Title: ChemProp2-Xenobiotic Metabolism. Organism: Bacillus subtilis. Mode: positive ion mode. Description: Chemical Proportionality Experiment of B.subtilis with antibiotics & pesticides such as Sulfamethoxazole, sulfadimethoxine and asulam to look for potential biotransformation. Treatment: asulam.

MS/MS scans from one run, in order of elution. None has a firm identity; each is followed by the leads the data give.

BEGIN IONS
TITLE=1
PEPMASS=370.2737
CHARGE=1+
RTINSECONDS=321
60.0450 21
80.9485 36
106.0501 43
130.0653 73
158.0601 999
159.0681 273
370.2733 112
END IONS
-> Candidate ion formulas, none certain: C24H36NO2+, score 0.62. Top candidate: [M+H]+ of C24H35NO2. Under C24H36NO2+: peaks explained: 158.0601 C10H8NO+, 130.0653 C9H8N+.

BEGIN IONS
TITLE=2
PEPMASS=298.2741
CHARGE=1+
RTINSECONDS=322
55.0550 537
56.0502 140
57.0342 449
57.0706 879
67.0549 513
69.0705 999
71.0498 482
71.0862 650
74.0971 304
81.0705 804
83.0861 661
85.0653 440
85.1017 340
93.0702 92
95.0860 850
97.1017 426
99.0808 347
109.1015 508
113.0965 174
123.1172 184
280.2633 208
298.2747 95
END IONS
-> Ion C18H36NO2+, likely [M+H]+ of C18H35NO2; structure open. (p = 0.75).
Annotated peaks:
  55.0550 = C4H7+
  56.0502 = C3H6N+
  57.0342 = C3H5O+
  57.0706 = C4H9+
  67.0549 = C5H7+
  69.0705 = C5H9+
  71.0498 = C4H7O+
  71.0862 = C5H11+
  74.0971 = C4H12N+
  81.0705 = C6H9+
  83.0861 = C6H11+
  85.0653 = C5H9O+
  85.1017 = C6H13+
  93.0702 = C7H9+
  95.0860 = C7H11+
  97.1017 = C7H13+
  99.0808 = C6H11O+ loss of C12H25NO
  109.1015 = C8H13+ loss of C10H23NO2
  113.0965 = C7H13O+ loss of C11H23NO
  123.1172 = C9H15+ loss of C9H21NO2
  280.2633 = C18H34NO+ loss of H2O
  298.2747 = precursor

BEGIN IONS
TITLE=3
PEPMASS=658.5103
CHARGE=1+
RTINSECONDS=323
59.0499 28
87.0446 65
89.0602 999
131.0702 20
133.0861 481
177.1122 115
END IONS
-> Ion C33H72NO11+, likely [M+NH4]+ of C33H68O11; structure open. (p = 0.78).
Annotated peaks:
  87.0446 = C4H7O2+
  89.0602 = C4H9O2+
  133.0861 = C6H13O3+
  177.1122 = C8H17O4+
Candidates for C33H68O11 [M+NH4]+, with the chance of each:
  C13-Alcohol-10-ethoxylate, CCCCCCCCCCCCCOCCOCCOCCOCCOCCOCCOCCOCCOCCOCCO (23%)
  CCCCCCCCCCCC(C)OCCOCCOCCOCCOCCOCCOCCOCCOCCOCCO (20%)
  CC(C)CCCCCCCCCCOCCOCCOCCOCCOCCOCCOCCOCCOCCOCCO (5%)
  not listed (52%)

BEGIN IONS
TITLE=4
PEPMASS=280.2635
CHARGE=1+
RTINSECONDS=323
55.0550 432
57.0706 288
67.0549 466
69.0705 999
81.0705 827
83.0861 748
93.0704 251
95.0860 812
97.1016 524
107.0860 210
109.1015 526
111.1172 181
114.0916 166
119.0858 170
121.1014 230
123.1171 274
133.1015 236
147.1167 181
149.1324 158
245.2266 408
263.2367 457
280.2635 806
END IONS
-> Tentatively the lipid FA 18:2 amide (C18H33NO, [M+H]+). (p = 0.66).
Annotated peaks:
  55.0550 = C4H7+
  57.0706 = C4H9+
  67.0549 = C5H7+
  69.0705 = C5H9+
  81.0705 = C6H9+ loss of C12H25NO
  83.0861 = C6H11+ loss of C12H23NO
  93.0704 = C7H9+ loss of C11H25NO
  95.0860 = C7H11+ loss of C11H23NO
  97.1016 = C7H13+ loss of C11H21NO
  107.0860 = C8H11+ loss of C10H23NO
  109.1015 = C8H13+ loss of C10H21NO
  111.1172 = C8H15+ loss of C10H19NO
  114.0916 = C6H12NO+ loss of C12H22
  119.0858 = C9H11+ loss of C9H23NO
  121.1014 = C9H13+ loss of C9H21NO
  123.1171 = C9H15+ loss of C9H19NO
  133.1015 = C10H13+ loss of C8H21NO
  147.1167 = C11H15+ loss of C7H19NO
  149.1324 = C11H17+ loss of C7H17NO
  245.2266 = C18H29+ loss of H2O + NH3
  263.2367 = C18H31O+ loss of NH3
  280.2635 = precursor

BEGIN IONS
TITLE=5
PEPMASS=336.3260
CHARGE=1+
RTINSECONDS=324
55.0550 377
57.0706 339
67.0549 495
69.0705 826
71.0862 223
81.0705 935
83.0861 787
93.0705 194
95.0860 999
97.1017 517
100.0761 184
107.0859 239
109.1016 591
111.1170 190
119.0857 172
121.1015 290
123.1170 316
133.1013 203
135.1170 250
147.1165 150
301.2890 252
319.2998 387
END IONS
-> Tentatively the lipid FA 22:2 amide (C22H41NO, [M+H]+). (p = 0.61).
Annotated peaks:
  55.0550 = C4H7+
  57.0706 = C4H9+
  67.0549 = C5H7+
  69.0705 = C5H9+
  71.0862 = C5H11+
  81.0705 = C6H9+
  83.0861 = C6H11+
  93.0705 = C7H9+
  95.0860 = C7H11+
  97.1017 = C7H13+
  100.0761 = C5H10NO+
  107.0859 = C8H11+
  109.1016 = C8H13+
  111.1170 = C8H15+
  119.0857 = C9H11+
  121.1015 = C9H13+
  123.1170 = C9H15+
  133.1013 = C10H13+
  135.1170 = C10H15+
  147.1165 = C11H15+ loss of C11H27NO
  301.2890 = C22H37+ loss of H2O + NH3
  319.2998 = C22H39O+ loss of NH3

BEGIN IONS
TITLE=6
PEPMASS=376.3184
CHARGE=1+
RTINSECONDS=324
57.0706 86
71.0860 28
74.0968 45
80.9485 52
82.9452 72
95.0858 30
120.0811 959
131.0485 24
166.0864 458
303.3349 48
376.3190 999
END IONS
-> Tentative composition C22H43NNaO2+. This ion alone may not settle the call. (p = 0.60).
Annotated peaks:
  57.0706 = C4H9+
  74.0968 = C4H12N+
  120.0811 = C8H10N+
  376.3190 = precursor

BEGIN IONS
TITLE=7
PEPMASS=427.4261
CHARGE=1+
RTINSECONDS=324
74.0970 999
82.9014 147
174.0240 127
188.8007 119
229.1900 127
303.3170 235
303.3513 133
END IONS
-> Low-mass fragments fit 74.0970 C4H12N+. Candidate ion formulas, none certain: C26H55N2O2+, score 0.19.

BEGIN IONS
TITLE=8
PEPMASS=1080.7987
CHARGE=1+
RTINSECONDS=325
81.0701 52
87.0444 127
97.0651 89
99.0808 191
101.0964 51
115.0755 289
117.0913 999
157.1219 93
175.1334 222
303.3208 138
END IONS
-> Tentatively CC(O)COC(C)COC(C)COC(C)COC(C)COC(C)COC(C)COC(C)COC(C)COC(C)COC(C)COC(C)COC(C)COC(C)COC(C)COC(C)COC(C)COC(C)CO (C54H110O19, [M+NH4]+). (p = 0.63).
Annotated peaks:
  81.0701 = C6H9+
  87.0444 = C4H7O2+
  97.0651 = C6H9O+
  99.0808 = C6H11O+
  101.0964 = C6H13O+
  115.0755 = C6H11O2+
  117.0913 = C6H13O2+
  157.1219 = C9H17O2+
  175.1334 = C9H19O3+
Candidates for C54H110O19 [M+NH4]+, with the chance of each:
  CC(O)COC(C)COC(C)COC(C)COC(C)COC(C)COC(C)COC(C)COC(C)COC(C)COC(C)COC(C)COC(C)COC(C)COC(C)COC(C)COC(C)COC(C)CO (63%)
  not listed (37%)

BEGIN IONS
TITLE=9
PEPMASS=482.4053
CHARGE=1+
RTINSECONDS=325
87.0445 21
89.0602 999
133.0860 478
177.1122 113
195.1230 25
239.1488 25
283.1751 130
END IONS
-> Ion C25H56NO7+, likely [M+NH4]+ of C25H52O7; structure open. (p = 0.89).
Annotated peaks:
  283.1751 = C12H27O7+ loss of C13H29N
Candidates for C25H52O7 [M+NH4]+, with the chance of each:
  CCCCCCCCCCCCCOCCOCCOCCOCCOCCOCCO (27%)
  CCCCCCCCCCCC(C)OCCOCCOCCOCCOCCOCCO (in silico) (8%)
  not listed (65%)

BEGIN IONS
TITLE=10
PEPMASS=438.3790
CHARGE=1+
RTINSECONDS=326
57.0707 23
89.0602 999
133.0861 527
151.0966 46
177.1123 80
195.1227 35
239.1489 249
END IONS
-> Ion C23H52NO6+, likely [M+NH4]+ of C23H48O6; structure open. (p = 0.89).
Annotated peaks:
  151.0966 = C6H15O4+
  239.1489 = C10H23O6+ loss of C13H29N
Candidates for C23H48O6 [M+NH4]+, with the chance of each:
  2-[2-[2-[2-(2-tridecoxyethoxy)ethoxy]ethoxy]ethoxy]ethanol, CCCCCCCCCCCCCOCCOCCOCCOCCOCCO (20%)
  CCCCCCCCCCCC(C)OCCOCCOCCOCCOCCO (in silico) (11%)
  not listed (69%)

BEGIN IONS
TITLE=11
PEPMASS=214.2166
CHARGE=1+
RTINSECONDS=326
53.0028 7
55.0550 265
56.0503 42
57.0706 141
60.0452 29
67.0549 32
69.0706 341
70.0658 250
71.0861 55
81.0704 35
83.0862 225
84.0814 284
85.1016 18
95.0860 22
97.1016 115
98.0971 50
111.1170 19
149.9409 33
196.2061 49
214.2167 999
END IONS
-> Ion C13H28NO+, likely [M+H]+ of C13H27NO; structure open. (p = 0.79).
Annotated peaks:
  55.0550 = C4H7+ loss of C9H21NO
  56.0503 = C3H6N+ loss of C10H22O
  57.0706 = C4H9+ loss of C9H19NO
  60.0452 = C2H6NO+ loss of C11H22
  67.0549 = C5H7+ loss of C8H21NO
  69.0706 = C5H9+ loss of C8H19NO
  70.0658 = C4H8N+ loss of C9H20O
  71.0861 = C5H11+ loss of C8H17NO
  81.0704 = C6H9+ loss of C7H19NO
  83.0862 = C6H11+ loss of C7H17NO
  84.0814 = C5H10N+ loss of C8H18O
  85.1016 = C6H13+ loss of C7H15NO
  95.0860 = C7H11+ loss of C6H17NO
  97.1016 = C7H13+ loss of C6H15NO
  98.0971 = C6H12N+ loss of C7H16O
  111.1170 = C8H15+ loss of C5H13NO
  196.2061 = C13H26N+ loss of H2O
  214.2167 = precursor

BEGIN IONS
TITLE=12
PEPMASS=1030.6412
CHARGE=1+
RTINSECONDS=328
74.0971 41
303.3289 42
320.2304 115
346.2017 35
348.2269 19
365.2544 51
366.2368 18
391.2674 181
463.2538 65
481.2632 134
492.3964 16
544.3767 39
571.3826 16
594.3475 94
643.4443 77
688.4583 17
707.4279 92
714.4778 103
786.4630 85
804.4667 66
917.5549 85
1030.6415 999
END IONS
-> Ion C51H89N7NaO13+, likely [M+Na]+ of C51H89N7O13; structure open. (p = 0.98).
Annotated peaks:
  74.0971 = C4H12N+
  348.2269 = C17H31N3NaO3+
  366.2368 = C17H33N3NaO4+
  391.2674 = C16H35N6O5+
  492.3964 = C32H50N3O+
  804.4667 = C42H66N3O12+
  1030.6415 = precursor
Candidates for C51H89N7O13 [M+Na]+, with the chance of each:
  Surfactin A, CC(C)CCCCCCCC1CC(=O)NC(CCC(=O)O)C(=O)NC(CC(C)C)C(=O)NC(CC(C)C)C(=O)NC(C(C)C)C(=O)NC(CC(=O)O)C(=O)NC(CC(C)C)C(=O)NC(CC(C)C)C(=O)O1 (17%)
  CCC(C)C1NC(=O)C(CC(C)C)NC(=O)C(CC(=O)O)NC(=O)C(C(C)C)NC(=O)C(CC(C)C)NC(=O)C(CC(C)C)NC(=O)C(CCC(=O)O)NC(=O)CC(CCCCCCCC(C)C)OC1=O (8%)
  CCC(C)CCCCCCC1CC(=O)NC(CCC(=O)O)C(=O)NC(CC(C)C)C(=O)NC(CC(C)C)C(=O)NC(C(C)C)C(=O)NC(CC(=O)O)C(=O)NC(CC(C)C)C(=O)NC(CC(C)C)C(=O)O1 (8%)
  CCC(C)CCCCCCC1CC(=O)NC(CCC(=O)O)C(=O)NC(CC(C)C)C(=O)NC(CC(C)C)C(=O)NC(C(C)C)C(=O)NC(CC(=O)O)C(=O)NC(CC(C)C)C(=O)NC(C(C)CC)C(=O)O1 (6%)
  Gageostatin C, CCC(C)CC(C)CCCC=CC(=O)NC(CCC(=O)O)C(=O)NC(CC(C)C)C(=O)NC(CC(C)C)C(=O)NC(C(=O)NC(CC(=O)O)C(=O)NC(CC(C)C)C(=O)NC(CC(C)C)C(=O)O)C(C)C (3%)
  not listed (58%)

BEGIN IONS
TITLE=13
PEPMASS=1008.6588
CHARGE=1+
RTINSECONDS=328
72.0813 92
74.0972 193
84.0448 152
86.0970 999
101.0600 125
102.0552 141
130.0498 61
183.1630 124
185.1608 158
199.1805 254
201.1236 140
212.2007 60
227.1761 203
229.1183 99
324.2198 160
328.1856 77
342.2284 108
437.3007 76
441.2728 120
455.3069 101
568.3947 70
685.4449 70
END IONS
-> Ion C51H90N7O13+, likely [M+H]+ of C51H89N7O13; structure open. Likely class: Peptidomimetics. (p = 0.96).
Annotated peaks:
  72.0813 = C4H10N+
  74.0972 = C4H12N+
  84.0448 = C4H6NO+
  86.0970 = C5H12N+
  101.0600 = C5H9O2+
  102.0552 = C4H8NO2+
  130.0498 = C5H8NO3+
  199.1805 = C11H23N2O+
  201.1236 = C9H17N2O3+
  212.2007 = C13H26NO+
  227.1761 = C12H23N2O2+
  229.1183 = C10H17N2O4+
  324.2198 = C21H28N2O+•
  455.3069 = C31H39N2O+
  685.4449 = C39H61N2O8+
Candidates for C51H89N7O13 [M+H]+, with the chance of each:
  Surfactin A, CC(C)CCCCCCCC1CC(=O)NC(CCC(=O)O)C(=O)NC(CC(C)C)C(=O)NC(CC(C)C)C(=O)NC(C(C)C)C(=O)NC(CC(=O)O)C(=O)NC(CC(C)C)C(=O)NC(CC(C)C)C(=O)O1 (30%)
  CCC(C)CCCCCCC1CC(=O)NC(CCC(=O)O)C(=O)NC(CC(C)C)C(=O)NC(CC(C)C)C(=O)NC(C(C)C)C(=O)NC(CC(=O)O)C(=O)NC(CC(C)C)C(=O)NC(C(C)CC)C(=O)O1 (16%)
  CCC(C)CCCCCCC1CC(=O)NC(CCC(=O)O)C(=O)NC(CC(C)C)C(=O)NC(CC(C)C)C(=O)NC(C(C)C)C(=O)NC(CC(=O)O)C(=O)NC(CC(C)C)C(=O)NC(CC(C)C)C(=O)O1 (16%)
  CCC(C)C1NC(=O)C(CC(C)C)NC(=O)C(CC(=O)O)NC(=O)C(C(C)C)NC(=O)C(CC(C)C)NC(=O)C(CC(C)C)NC(=O)C(CCC(=O)O)NC(=O)CC(CCCCCCCC(C)C)OC1=O (13%)
  not listed (25%)

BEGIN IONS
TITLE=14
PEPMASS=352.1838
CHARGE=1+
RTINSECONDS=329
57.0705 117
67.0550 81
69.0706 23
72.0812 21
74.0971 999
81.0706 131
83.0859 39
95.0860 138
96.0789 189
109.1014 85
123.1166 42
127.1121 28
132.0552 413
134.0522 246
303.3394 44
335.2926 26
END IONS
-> Low-mass fragments fit 109.1014 C8H13+, 95.0860 C7H11+.

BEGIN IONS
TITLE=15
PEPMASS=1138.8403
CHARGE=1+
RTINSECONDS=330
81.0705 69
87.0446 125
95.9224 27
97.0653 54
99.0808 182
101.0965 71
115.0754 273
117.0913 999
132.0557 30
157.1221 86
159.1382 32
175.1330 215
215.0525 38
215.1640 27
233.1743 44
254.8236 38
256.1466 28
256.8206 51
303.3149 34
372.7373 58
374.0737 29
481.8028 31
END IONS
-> Tentatively CC(O)COC(C)COC(C)COC(C)COC(C)COC(C)COC(C)COC(C)COC(C)COC(C)COC(C)COC(C)COC(C)COC(C)COC(C)COC(C)COC(C)COC(C)COC(C)CO (C57H116O20, [M+NH4]+). (p = 0.60).
Annotated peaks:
  81.0705 = C6H9+
  87.0446 = C4H7O2+
  97.0653 = C6H9O+
  99.0808 = C6H11O+
  101.0965 = C6H13O+
  115.0754 = C6H11O2+
  117.0913 = C6H13O2+
  157.1221 = C9H17O2+
  175.1330 = C9H19O3+
  233.1743 = C12H25O4+
Candidates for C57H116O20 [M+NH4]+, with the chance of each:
  CC(O)COC(C)COC(C)COC(C)COC(C)COC(C)COC(C)COC(C)COC(C)COC(C)COC(C)COC(C)COC(C)COC(C)COC(C)COC(C)COC(C)COC(C)COC(C)CO (60%)
  not listed (40%)

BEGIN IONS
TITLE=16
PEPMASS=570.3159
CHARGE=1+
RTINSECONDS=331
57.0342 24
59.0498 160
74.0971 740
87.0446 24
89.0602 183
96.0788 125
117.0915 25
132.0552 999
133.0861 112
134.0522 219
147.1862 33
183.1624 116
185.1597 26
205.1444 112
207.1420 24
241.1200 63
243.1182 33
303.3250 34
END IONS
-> Low-mass fragments fit 133.0861 C6H13O3+, 89.0602 C4H9O2+. Possible markers: 89.0602 (polyethylene glycol unit).

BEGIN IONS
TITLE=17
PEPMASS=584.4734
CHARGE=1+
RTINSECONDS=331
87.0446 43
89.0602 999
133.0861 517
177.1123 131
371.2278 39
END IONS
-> Tentatively CCCCCCCCCCCCCCOCCOCCOCCOCCOCCOCCOCCOCCO or a related isomer (C30H62O9, [M+NH4]+). (p = 0.60).
Annotated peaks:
  87.0446 = C4H7O2+
  89.0602 = C4H9O2+
  133.0861 = C6H13O3+
  177.1123 = C8H17O4+
Candidates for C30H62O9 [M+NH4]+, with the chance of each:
  CCCCCCCCCCCCCCOCCOCCOCCOCCOCCOCCOCCOCCO (60%)
  not listed (40%)

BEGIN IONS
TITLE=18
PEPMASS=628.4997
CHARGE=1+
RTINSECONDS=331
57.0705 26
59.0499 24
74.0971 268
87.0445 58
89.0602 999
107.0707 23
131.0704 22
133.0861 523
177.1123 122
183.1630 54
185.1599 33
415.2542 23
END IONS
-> Tentative composition C32H70NO10+. (p = 0.88).
Annotated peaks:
  87.0445 = C4H7O2+
  89.0602 = C4H9O2+
  133.0861 = C6H13O3+
  177.1123 = C8H17O4+

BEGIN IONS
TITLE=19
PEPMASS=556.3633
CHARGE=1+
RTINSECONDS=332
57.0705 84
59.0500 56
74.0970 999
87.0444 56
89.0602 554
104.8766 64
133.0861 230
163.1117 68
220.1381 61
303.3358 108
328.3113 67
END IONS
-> Low-mass fragments fit 163.1117 C11H15O+, 133.0861 C6H13O3+, 89.0602 C4H9O2+, 87.0444 C4H7O2+. Possible markers: 133.0861 (polyethylene glycol unit), 89.0602 (polyethylene glycol unit).

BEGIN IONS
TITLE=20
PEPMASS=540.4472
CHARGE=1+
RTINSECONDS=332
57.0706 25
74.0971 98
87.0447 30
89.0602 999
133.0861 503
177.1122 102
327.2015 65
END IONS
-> Tentatively CCCCCCCCCCCCCCOCCOCCOCCOCCOCCOCCOCCO or a related isomer (C28H58O8, [M+NH4]+). (p = 0.60).
Annotated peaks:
  327.2015 = C14H31O8+
Candidates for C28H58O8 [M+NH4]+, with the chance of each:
  CCCCCCCCCCCCCCOCCOCCOCCOCCOCCOCCOCCO (60%)
  not listed (40%)

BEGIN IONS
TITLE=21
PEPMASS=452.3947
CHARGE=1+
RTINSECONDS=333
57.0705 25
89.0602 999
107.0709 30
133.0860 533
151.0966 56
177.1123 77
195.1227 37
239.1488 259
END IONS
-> [M+NH4]+ of C24H50O6; probably CCCCCCCCCCCCCCOCCOCCOCCOCCOCCO or a near isomer. (p = 0.75).
Annotated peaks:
  151.0966 = C6H15O4+
  239.1488 = C10H23O6+
Candidates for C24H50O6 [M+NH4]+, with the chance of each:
  CCCCCCCCCCCCCCOCCOCCOCCOCCOCCO (75%)
  not listed (25%)

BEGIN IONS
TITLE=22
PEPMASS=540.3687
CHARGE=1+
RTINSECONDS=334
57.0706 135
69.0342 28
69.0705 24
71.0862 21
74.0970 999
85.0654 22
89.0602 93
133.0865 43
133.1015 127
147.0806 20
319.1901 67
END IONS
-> Tentative composition C33H50NO5+. This spectrum alone may not be enough to confirm it. (p = 0.69).
Annotated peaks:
  57.0706 = C4H9+
  74.0970 = C4H12N+
  133.1015 = C10H13+
  319.1901 = C19H27O4+
Candidates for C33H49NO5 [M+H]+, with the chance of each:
  Phe-DCA, CC(CCC(=O)NC(Cc1ccccc1)C(=O)O)C1CCC2C3CCC4CC(O)CCC4(C)C3CC(O)C12C (14%)
  not listed (86%)
